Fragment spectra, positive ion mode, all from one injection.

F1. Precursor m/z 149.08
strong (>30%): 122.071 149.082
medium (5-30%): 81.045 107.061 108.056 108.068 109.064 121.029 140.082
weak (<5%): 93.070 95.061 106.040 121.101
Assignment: By mass alone: 95.061 C5H7N2+, 81.045 C4H5N2+. No confident formula. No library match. Elutes at 8.7 min.

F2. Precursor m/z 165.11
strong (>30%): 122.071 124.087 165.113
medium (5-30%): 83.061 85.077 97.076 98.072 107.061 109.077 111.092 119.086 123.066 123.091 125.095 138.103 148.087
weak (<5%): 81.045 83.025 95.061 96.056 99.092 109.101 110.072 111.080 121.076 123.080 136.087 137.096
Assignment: Possibly a dimer of the ion at 83.061. By mass alone: 99.092 C5H11N2+, 85.077 C4H9N2+, 83.061 C4H7N2+. No confident formula. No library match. Elutes at 8.7 min.

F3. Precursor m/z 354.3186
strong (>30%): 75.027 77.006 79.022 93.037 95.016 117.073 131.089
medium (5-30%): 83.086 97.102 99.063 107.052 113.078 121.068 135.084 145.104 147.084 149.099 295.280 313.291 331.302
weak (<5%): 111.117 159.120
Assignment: By mass alone: 97.102 C7H13+, 83.086 C6H11+. No confident formula. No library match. Elutes at 8.7 min.

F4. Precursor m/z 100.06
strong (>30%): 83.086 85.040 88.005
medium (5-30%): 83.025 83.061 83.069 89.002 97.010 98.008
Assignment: No confident formula. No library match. Elutes at 8.7 min.

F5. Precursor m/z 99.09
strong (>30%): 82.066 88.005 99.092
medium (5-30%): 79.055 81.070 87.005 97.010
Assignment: No confident formula. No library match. Elutes at 8.7 min.

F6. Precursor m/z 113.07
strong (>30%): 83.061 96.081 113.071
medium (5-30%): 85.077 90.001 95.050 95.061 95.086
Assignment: By mass alone: 85.077 C4H9N2+, 83.061 C4H7N2+. No confident formula. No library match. Elutes at 8.7 min.

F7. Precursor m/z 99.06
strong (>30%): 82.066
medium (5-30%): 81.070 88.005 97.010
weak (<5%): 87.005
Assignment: No confident formula. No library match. Elutes at 8.7 min.

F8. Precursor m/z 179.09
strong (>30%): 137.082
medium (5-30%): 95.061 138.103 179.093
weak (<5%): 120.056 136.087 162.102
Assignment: By mass alone: 95.061 C5H7N2+. No confident formula. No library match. Elutes at 8.7 min.

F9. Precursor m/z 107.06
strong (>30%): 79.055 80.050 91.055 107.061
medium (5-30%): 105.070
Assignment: By mass alone: 80.050 C5H6N+, 79.055 C6H7+. No confident formula. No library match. Elutes at 8.7 min.

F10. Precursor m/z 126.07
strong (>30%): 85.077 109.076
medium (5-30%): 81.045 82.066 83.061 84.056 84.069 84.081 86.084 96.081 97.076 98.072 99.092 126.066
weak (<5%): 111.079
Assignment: No confident formula. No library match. Elutes at 8.7 min.

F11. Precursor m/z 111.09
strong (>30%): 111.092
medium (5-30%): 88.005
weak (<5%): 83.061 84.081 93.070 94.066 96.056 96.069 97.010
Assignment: No confident formula. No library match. Elutes at 8.7 min.

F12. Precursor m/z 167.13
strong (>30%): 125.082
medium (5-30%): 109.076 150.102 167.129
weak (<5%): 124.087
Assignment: No confident formula. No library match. Elutes at 8.7 min.

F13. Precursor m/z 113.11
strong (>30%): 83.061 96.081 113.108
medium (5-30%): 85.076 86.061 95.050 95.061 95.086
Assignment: No confident formula. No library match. Elutes at 8.8 min.

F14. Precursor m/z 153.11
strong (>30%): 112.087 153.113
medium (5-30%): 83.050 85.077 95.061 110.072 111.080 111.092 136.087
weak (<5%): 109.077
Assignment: By mass alone: 85.077 C4H9N2+. No confident formula. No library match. Elutes at 8.8 min.

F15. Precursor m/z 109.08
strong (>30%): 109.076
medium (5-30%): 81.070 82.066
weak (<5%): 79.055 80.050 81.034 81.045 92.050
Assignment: No confident formula. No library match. Elutes at 8.8 min.

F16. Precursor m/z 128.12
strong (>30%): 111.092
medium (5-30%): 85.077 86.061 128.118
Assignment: By mass alone: 85.077 C4H9N2+. No confident formula. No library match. Elutes at 8.8 min.

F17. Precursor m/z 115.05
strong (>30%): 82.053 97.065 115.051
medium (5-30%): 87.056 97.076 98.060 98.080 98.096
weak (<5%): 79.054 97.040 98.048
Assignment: By mass alone: 87.056 C3H7N2O+. No confident formula. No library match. Elutes at 8.8 min.

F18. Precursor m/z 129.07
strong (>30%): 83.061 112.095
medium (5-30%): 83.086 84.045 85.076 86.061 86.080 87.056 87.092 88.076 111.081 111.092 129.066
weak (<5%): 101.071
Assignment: No confident formula. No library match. Elutes at 8.8 min.

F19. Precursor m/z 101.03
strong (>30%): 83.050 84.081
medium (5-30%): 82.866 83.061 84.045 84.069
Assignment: No confident formula. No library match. Elutes at 8.8 min.

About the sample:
Acquired on: Q Exactive
Preparation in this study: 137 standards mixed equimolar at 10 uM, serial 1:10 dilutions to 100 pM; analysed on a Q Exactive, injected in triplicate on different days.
Method: Q Exactive
Dose: 1 nM
Material: mixture of 137 standard compounds
Run type: standard
Project: 137 Standarts QE No Background
Repository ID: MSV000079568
